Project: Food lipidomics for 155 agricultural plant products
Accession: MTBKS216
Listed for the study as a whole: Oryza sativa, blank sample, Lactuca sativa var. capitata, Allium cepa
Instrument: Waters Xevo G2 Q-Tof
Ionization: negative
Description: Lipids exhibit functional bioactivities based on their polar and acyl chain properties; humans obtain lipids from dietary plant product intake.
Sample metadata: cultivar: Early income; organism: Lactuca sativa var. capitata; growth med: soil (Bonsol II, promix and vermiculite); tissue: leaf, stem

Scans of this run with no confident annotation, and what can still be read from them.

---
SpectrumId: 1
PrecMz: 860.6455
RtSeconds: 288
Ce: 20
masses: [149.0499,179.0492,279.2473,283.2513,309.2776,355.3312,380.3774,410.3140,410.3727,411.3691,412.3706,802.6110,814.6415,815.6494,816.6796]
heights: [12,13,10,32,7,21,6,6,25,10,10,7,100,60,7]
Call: Composition C47H90NO12-; not identified further. Likely class: Sphingolipids. This scan alone may not settle the call.
Fragment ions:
  814.6415: C46H88NO10- loss of CH2O2
  802.6110: C44H84NO11- loss of C3H6O
  410.3140: C20H44NO7-
  309.2776: C20H37O2-
  179.0492: C13H7O-

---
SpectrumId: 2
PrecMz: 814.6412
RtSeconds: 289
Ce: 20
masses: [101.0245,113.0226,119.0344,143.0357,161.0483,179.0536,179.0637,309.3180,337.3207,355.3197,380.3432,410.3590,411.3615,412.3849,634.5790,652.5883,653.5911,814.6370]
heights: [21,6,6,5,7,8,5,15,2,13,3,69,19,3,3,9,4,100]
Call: A weak lead: HexCer 40:1;O4, C46H89NO10, [M-H]-.
Fragment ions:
  814.6370: C46H88NO10- (precursor)
  652.5883: C40H78NO5-
  355.3197: C22H43O3-
  309.3180: C21H41O-
  143.0357: C6H7O4-
  119.0344: C4H7O4-
  101.0245: C4H5O3-

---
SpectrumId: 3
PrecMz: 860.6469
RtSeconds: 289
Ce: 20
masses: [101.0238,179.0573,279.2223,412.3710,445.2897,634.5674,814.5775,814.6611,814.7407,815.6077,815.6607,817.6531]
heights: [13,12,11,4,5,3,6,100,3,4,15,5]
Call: Composition C47H90NO12-; not identified further. This scan alone may not settle the call.
